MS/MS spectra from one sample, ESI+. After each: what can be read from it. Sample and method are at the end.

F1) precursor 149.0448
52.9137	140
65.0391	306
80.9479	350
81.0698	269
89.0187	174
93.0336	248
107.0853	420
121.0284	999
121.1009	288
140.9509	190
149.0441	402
Formula: undetermined. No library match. tR 457 s.

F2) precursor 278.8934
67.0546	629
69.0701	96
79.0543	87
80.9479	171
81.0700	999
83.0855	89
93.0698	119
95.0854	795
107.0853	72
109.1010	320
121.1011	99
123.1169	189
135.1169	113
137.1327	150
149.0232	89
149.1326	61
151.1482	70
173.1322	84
By mass alone: 69.0701 C5H9+, 67.0546 C5H7+. Formula: undetermined. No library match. tR 349 s.

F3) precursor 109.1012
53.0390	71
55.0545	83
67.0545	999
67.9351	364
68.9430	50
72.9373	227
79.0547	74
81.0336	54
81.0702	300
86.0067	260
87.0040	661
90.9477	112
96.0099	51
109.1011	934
Ion formula C8H13+; adduct and structure open. tR 98 s.

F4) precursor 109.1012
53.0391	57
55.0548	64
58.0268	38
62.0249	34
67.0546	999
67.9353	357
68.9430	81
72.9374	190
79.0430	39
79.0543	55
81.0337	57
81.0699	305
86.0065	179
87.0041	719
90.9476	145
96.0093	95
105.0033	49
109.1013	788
Ion formula C8H13+; adduct and structure open. tR 52 s.

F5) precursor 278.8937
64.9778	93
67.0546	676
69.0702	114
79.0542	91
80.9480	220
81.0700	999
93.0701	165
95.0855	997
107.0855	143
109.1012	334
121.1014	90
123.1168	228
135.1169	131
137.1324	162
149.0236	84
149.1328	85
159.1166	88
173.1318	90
By mass alone: 69.0702 C5H9+, 67.0546 C5H7+. Formula: undetermined. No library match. tR 398 s.

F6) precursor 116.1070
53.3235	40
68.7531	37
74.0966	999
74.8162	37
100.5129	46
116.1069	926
Ion formula C6H14NO+; adduct and structure open. This scan alone may not settle the call. (p = 0.97). tR 577 s.
Fragment ions: 116.1069 = C6H14NO+ (precursor); 74.0966 = C4H12N+ loss of C2H2O

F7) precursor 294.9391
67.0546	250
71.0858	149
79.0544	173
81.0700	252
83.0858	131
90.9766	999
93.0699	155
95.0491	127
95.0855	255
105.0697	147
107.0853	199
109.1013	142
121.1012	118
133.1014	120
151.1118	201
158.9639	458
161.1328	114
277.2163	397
By mass alone: 93.0699 C7H9+, 83.0858 C6H11+, 81.0700 C6H9+, 79.0544 C6H7+, 71.0858 C5H11+, 67.0546 C5H7+. Formula: undetermined. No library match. tR 488 s.

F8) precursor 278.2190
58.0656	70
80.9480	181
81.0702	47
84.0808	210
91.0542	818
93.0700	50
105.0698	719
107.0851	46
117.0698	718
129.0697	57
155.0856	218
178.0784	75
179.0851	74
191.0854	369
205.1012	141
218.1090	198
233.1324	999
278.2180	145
By mass alone: 84.0808 C5H10N+. Formula: undetermined. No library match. tR 274 s.

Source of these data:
Acquired on: Q Exactive
Run type: blank
Method: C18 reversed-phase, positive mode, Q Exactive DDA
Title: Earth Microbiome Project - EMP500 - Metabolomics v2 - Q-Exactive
